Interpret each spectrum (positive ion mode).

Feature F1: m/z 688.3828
[173.1312, 86%](C13H17+) [201.1245, 100%] [215.1401, 27%] [227.1744, 23%](C12H23N2O2+) [243.1323, 46%](C6H20ClN6O2+) [246.1437, 41%](C11H16N7+) [294.1409, 30%] [312.1577, 28%] [314.2111, 47%] [357.1822, 22%]
Interpretation: Best ion formula, uncertain: C36H56Cl2N7O2+. Another ion of the same compound would help confirm this. Estimated probability 0.68. Retention 196 s.

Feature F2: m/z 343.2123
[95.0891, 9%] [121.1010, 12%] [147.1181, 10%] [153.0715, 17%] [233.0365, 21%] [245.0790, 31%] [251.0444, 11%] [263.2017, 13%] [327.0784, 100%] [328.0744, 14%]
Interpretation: By mass alone: 121.1010 C9H13+. No formula scored well. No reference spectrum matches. Retention 294 s.

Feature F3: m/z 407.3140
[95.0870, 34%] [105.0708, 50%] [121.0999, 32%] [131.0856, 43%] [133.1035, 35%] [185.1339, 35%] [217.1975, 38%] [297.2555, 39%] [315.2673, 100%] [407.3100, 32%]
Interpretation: C25H43O4+; most likely C25H42O4 as [M+H]+. No structure assigned. Retention 435 s.

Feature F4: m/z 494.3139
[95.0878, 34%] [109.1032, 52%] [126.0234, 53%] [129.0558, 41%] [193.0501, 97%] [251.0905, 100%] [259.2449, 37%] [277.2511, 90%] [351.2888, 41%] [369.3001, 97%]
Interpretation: No formula scored well. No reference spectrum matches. Retention 317 s.

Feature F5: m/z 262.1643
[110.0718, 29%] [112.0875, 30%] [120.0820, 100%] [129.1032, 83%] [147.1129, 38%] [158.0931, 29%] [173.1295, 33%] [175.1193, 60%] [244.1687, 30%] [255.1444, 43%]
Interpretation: By mass alone: 129.1032 C6H13N2O+. No formula scored well. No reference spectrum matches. Retention 239 s.

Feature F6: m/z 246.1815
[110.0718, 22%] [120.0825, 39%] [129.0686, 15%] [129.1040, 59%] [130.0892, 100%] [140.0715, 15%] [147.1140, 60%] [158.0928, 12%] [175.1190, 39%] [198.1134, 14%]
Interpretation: No formula scored well. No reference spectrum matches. Retention 209 s.

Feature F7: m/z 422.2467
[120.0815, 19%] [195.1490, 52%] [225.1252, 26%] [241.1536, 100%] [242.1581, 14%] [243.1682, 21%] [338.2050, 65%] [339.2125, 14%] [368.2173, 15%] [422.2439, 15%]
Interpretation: Mass differences fit 3 H2O to 368.2173. By mass alone: 120.0815 C8H10N+. Often a marker: 120.0815 (phenylalanine immonium); isomers are possible. Candidate ion formulas, none certain: C22H36N3O3S+ (96% of fragment height). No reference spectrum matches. Retention 217 s.

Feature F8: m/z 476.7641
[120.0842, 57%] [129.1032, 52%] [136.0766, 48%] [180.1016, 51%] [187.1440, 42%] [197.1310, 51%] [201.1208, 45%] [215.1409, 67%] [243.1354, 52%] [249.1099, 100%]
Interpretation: By mass alone: 129.1032 C6H13N2O+. No formula scored well. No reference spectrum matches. Retention 226 s.

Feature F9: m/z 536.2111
[193.0503, 79%](C10H9O4+) [207.0644, 22%](C11H11O4+) [215.1797, 10%](C16H23+) [246.0797, 12%](C6H16NO9+) [251.0913, 100%](C13H15O5+) [252.0911, 21%] [295.1218, 23%] [383.3247, 12%] [401.3392, 16%] [457.3205, 12%]
Interpretation: Best ion formula, uncertain: C26H34NO11+. Another ion of the same compound would help confirm this. Estimated probability 0.55. Retention 315 s.

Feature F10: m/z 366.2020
[110.0728, 18%] [120.0818, 70%](C8H10N+) [129.1028, 25%](C6H13N2O+) [136.0792, 15%] [147.1147, 13%] [162.0925, 15%](C10H12NO+) [166.0908, 17%] [173.1296, 100%](C8H17N2O2+) [175.1180, 15%] [207.1135, 40%](C11H15N2O2+)
Interpretation: Tentatively Ser-Leu-Phe, CC(C)CC(NC(=O)C(N)CO)C(=O)NC(Cc1ccccc1)C(=O)O or a related isomer (C18H27N3O5, [M+H]+). Estimated probability 0.50. Retention 230 s.
Chance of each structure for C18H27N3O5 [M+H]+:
  0.20 Ser-Leu-Phe, CC(C)CC(NC(=O)C(N)CO)C(=O)NC(Cc1ccccc1)C(=O)O
  0.12 Leu-Ser-Phe, CC(C)CC(N)C(=O)NC(CO)C(=O)NC(Cc1ccccc1)C(=O)O
  0.09 Ser-Ile-Phe, CCC(C)C(NC(=O)C(N)CO)C(=O)NC(Cc1ccccc1)C(=O)O
  0.08 Thr-Val-Phe, CC(C)C(NC(=O)C(N)C(C)O)C(=O)NC(Cc1ccccc1)C(=O)O
  0.04 Ser-Phe-Leu, CC(C)CC(NC(=O)C(Cc1ccccc1)NC(=O)C(N)CO)C(=O)O
  0.47 not listed

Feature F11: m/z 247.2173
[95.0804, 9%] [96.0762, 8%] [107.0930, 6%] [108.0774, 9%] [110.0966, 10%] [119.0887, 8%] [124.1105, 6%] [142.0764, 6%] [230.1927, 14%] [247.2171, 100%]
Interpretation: Mass differences fit NH3 to 230.1927. By mass alone: 110.0966 C7H12N+. No formula scored well. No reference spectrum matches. Retention 267 s.

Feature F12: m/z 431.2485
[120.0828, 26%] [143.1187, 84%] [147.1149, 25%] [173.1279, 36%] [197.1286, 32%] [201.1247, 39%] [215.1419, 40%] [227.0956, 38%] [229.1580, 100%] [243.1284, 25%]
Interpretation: By mass alone: 143.1187 C7H15N2O+. No formula scored well. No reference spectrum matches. Retention 201 s.

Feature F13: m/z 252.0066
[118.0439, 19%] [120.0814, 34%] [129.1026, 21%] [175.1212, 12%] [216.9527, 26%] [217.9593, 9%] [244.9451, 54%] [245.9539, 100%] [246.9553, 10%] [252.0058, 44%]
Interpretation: No formula scored well. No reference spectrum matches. Retention 235 s.

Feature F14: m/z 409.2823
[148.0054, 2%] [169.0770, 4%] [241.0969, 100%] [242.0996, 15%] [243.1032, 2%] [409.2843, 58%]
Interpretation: Candidate ion formulas, none certain: C26H37N2O2+ (64% of fragment height). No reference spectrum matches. Retention 354 s.

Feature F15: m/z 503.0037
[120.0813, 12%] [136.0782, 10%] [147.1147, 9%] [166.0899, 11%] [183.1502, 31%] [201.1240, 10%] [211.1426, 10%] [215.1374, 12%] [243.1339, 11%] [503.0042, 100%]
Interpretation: By mass alone: 120.0813 C8H10N+. Often a marker: 120.0813 (phenylalanine immonium); isomers are possible. No formula scored well. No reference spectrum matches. Retention 235 s.

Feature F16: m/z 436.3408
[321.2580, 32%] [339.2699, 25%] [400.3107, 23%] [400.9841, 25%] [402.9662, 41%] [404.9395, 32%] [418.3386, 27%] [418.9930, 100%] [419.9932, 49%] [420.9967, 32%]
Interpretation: Best ion formula, uncertain: C26H46NO4+. Some main peaks are unassigned, so the spectrum may be mixed. Retention 277 s.

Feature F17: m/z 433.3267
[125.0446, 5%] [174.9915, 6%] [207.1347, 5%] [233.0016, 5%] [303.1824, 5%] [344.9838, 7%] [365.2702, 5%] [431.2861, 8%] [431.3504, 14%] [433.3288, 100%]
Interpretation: Best ion formula, uncertain: C25H46NaO4+. Another ion of the same compound would help confirm this. Retention 471 s.

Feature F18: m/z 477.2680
[116.0722, 39%] [120.0842, 23%] [136.0763, 100%](C8H10NO+) [137.0803, 11%] [171.1510, 55%] [187.1092, 12%](C8H15N2O3+) [187.1420, 11%](C9H19N2O2+) [199.1454, 42%](C10H19N2O2+) [245.9493, 11%] [279.1304, 30%](C9H19N4O6+)
Interpretation: C24H37N4O6+; most likely C24H36N4O6 as [M+H]+. No structure assigned. Estimated probability 0.74. Retention 192 s.

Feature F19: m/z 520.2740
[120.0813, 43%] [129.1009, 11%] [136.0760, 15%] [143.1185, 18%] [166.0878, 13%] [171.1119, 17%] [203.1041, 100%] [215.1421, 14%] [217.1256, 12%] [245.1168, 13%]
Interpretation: By mass alone: 120.0813 C8H10N+. Often a marker: 120.0813 (phenylalanine immonium); isomers are possible. No formula scored well. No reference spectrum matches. Retention 198 s.

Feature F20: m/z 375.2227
[120.0794, 25%](C8H10N+) [129.1030, 25%](C6H13N2O+) [130.0889, 30%] [136.0790, 16%] [147.1154, 38%](C11H15+) [183.1153, 21%](C14H15+) [201.1252, 100%] [215.1387, 20%](C10H19N2O3+) [231.1105, 17%] [375.2207, 18%](precursor)
Interpretation: Best ion formula, uncertain: C16H31N4O6+. Estimated probability 0.59. Retention 199 s.
Chance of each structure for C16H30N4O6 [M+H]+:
  0.07 glutamylvalyllysine, CC(C)C(NC(=O)C(N)CCC(=O)O)C(=O)NC(CCCCN)C(=O)O
  0.07 aspartylisoleucyllysine, CCC(C)C(NC(=O)C(N)CC(=O)O)C(=O)NC(CCCCN)C(=O)O
  0.04 leucylaspartyllysine, CC(C)CC(N)C(=O)NC(CC(=O)O)C(=O)NC(CCCCN)C(=O)O
  0.04 valylglutamyllysine, CC(C)C(N)C(=O)NC(CCC(=O)O)C(=O)NC(CCCCN)C(=O)O
  0.78 not listed

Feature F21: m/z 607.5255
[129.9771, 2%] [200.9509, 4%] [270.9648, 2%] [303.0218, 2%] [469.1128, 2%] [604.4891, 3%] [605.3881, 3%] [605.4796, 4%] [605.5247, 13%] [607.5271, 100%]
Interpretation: Reads as inorganic or metal-containing ion. A better scan would help confirm this. Estimated probability 0.78. Retention 630 s.

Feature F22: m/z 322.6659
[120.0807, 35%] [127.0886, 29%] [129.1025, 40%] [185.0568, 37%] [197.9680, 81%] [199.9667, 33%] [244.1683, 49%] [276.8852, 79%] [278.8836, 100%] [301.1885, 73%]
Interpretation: By mass alone: 120.0807 C8H10N+. Often a marker: 120.0807 (phenylalanine immonium); isomers are possible. No formula scored well. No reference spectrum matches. Retention 206 s.

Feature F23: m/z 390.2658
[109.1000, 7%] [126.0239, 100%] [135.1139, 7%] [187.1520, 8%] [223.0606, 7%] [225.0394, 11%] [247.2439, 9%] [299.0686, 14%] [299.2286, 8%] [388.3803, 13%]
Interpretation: Composition C20H40NO4S+; not identified further. Some main peaks are unassigned, so the spectrum may be mixed. Retention 403 s.

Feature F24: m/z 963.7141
[104.1083, 20%](C5H14NO+) [184.0742, 7%] [445.2760, 3%] [462.2966, 3%] [482.2291, 3%] [482.3594, 100%] [483.3607, 24%] [484.3674, 3%] [504.3348, 6%] [963.7241, 3%]
Interpretation: Best ion formula, uncertain: C48H105N2O12P2+. Class: Glycerophospholipids. Estimated probability 0.89. Retention 362 s.

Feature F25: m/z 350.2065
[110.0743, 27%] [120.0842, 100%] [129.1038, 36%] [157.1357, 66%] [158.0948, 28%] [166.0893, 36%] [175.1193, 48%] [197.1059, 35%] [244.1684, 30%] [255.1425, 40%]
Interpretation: Best ion formula, uncertain: C18H28N3O4+. Another ion of the same compound would help confirm this. Retention 237 s.

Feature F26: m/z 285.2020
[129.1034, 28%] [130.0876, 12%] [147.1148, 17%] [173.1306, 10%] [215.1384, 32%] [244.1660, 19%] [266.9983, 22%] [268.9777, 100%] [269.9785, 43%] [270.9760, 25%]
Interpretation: By mass alone: 129.1034 C6H13N2O+. No formula scored well. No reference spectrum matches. Retention 234 s.

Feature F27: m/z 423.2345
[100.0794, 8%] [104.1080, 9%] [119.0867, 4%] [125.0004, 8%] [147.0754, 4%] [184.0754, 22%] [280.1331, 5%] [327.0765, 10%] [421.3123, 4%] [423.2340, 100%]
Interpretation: By mass alone: 147.0754 C5H11N2O3+, 104.1080 C5H14NO+. Often a marker: 104.1080 (choline); isomers are possible. No formula scored well. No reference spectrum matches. Retention 319 s.

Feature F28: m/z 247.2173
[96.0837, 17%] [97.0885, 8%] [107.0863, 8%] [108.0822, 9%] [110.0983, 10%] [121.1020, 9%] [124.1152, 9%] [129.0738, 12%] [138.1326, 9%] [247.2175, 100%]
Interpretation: Possibly a dimer of the ion at 124.1152. By mass alone: 121.1020 C9H13+, 108.0822 C7H10N+, 107.0863 C8H11+. No formula scored well. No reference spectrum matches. Retention 310 s.

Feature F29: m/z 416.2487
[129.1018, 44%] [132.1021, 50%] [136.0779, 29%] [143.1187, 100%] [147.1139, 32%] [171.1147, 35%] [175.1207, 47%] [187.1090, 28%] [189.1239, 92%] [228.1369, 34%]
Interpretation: By mass alone: 143.1187 C7H15N2O+. No formula scored well. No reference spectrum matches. Retention 215 s.

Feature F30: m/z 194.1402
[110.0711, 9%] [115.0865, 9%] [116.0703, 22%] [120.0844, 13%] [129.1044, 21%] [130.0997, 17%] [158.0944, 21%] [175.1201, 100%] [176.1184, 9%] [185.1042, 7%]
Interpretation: By mass alone: 115.0865 C5H11N2O+. No formula scored well. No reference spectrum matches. Retention 218 s.

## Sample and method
Source given for the study: animalia
Instrument: maXis
Preparation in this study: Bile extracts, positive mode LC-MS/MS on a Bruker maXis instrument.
Method: positive mode LC-MS/MS, maXis
Material: bile
Title: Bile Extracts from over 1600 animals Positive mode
